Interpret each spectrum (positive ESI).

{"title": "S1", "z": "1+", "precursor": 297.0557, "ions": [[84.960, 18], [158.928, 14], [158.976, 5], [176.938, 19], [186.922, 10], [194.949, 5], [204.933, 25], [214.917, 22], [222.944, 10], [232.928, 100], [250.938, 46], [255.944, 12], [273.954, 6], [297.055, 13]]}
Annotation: Composition C14H15Cl2N2O+; not identified further. Some main peaks are unassigned, so the spectrum may be mixed. It comes off at 13.1 min.

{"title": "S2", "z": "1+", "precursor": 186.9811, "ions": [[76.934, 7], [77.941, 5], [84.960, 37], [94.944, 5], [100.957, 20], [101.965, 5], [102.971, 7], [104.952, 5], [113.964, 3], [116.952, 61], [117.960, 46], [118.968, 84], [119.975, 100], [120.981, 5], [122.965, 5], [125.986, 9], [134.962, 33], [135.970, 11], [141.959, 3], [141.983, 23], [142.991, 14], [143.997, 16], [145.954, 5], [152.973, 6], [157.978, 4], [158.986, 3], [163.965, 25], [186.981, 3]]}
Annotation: Reads as inorganic or metal-containing ion. (p = 0.80). It comes off at 13.1 min.

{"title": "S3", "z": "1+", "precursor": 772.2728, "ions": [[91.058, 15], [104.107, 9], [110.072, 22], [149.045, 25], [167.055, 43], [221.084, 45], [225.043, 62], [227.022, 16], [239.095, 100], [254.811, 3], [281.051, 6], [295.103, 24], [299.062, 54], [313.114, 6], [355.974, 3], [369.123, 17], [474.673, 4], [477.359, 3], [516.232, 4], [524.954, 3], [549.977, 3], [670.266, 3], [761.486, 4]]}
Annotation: Reads as siloxane background ion. (p = 0.95). It comes off at 12.9 min.

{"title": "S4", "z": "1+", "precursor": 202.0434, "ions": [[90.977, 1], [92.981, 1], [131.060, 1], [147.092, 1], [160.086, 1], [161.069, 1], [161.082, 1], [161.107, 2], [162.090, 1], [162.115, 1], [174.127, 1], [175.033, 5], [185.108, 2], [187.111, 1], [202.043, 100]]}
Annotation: Composition C10H8N3S+; not identified further. A better scan would help confirm this. It comes off at 13.1 min.

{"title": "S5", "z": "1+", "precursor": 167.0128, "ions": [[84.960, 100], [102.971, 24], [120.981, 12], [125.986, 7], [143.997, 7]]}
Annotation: Reads as inorganic or metal-containing ion. (p = 0.80). It comes off at 13.1 min.

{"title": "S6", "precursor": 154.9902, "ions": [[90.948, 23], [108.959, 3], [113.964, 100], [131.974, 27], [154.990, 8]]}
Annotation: Reads as inorganic or metal-containing ion. (p = 0.80). It comes off at 13.1 min.

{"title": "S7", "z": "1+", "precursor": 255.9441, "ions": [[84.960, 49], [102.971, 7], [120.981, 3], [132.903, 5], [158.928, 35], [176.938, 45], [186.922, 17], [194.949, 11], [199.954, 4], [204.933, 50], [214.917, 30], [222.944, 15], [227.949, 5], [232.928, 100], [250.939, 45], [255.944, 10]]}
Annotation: Reads as inorganic or metal-containing ion. (p = 0.80). It comes off at 13.2 min.

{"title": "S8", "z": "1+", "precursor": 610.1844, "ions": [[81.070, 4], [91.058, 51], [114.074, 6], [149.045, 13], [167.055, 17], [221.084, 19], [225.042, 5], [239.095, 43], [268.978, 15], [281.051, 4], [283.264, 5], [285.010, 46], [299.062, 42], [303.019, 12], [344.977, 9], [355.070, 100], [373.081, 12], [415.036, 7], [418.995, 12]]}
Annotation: Reads as siloxane background ion. (p = 0.95). It comes off at 13.0 min.

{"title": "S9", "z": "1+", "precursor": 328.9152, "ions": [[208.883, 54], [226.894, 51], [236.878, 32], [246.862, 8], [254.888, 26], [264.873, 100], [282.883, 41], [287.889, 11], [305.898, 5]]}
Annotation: Reads as inorganic or metal-containing ion. (p = 0.80). It comes off at 13.1 min.

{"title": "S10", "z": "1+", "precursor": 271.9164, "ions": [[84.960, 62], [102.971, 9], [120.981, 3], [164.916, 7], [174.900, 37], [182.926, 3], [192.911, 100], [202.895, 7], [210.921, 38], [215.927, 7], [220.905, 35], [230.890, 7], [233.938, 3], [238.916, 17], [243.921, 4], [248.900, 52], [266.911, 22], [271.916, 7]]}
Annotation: Reads as inorganic or metal-containing ion. (p = 0.80). It comes off at 13.1 min.

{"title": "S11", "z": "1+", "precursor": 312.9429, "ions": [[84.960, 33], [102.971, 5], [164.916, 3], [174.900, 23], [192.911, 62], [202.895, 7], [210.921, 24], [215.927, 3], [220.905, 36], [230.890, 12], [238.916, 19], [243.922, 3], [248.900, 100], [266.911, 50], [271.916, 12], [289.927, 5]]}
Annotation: Reads as inorganic or metal-containing ion. (p = 0.80). It comes off at 13.2 min.

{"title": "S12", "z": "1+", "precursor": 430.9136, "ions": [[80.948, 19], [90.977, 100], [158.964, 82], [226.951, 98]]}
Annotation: Likely salt cluster ion: C6H6O12Na7+. (p = 0.84). It comes off at 13.1 min.

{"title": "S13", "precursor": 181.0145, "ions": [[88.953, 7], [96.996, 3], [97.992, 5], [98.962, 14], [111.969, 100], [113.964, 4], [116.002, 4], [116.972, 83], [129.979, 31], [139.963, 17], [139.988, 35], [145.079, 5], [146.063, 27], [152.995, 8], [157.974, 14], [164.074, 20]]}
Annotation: Reads as inorganic or metal-containing ion. (p = 0.80). It comes off at 13.1 min.

{"title": "S14", "z": "1+", "precursor": 886.6186, "ions": [[79.055, 10, "C6H7+"], [81.071, 5, "C6H9+"], [91.055, 15, "C7H7+"], [93.070, 10, "C7H9+"], [95.050, 6, "C6H7O+"], [95.086, 5, "C7H11+"], [104.107, 15, "C5H14NO+"], [105.070, 7, "C8H9+"], [107.086, 3, "C8H11+"], [109.102, 2, "C8H13+"], [117.071, 8, "C9H9+"], [119.086, 5, "C9H11+"], [129.070, 4, "C10H9+"], [131.086, 5, "C10H11+"], [143.086, 4, "C11H11+"], [160.098, 2, "C7H14NO3+"], [192.124, 6, "C8H18NO4+"], [232.155, 4, "C11H22NO4+"], [271.991, 2], [363.341, 2], [547.236, 4], [548.239, 5], [558.383, 8], [607.257, 4], [608.258, 4], [720.262, 3], [836.304, 2], [886.620, 100, "C55H84NO8+ (precursor)"]]}
Annotation: Tentative composition C55H84NO8+. It comes off at 13.0 min.

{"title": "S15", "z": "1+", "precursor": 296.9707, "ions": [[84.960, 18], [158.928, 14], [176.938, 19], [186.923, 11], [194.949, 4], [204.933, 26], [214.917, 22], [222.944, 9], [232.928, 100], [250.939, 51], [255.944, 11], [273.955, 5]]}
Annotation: Reads as inorganic or metal-containing ion. (p = 0.80). It comes off at 13.2 min.

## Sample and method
Source given for the study: environmental samples
Acquired on: Q Exactive
Preparation in this study: Seawater solid-phase extraction on PPL cartridges, analysed by untargeted LC-MS/MS on a Q Exactive.
Run details: extract: PPL solid-phase extraction; material: coastal sea water DOM
Study: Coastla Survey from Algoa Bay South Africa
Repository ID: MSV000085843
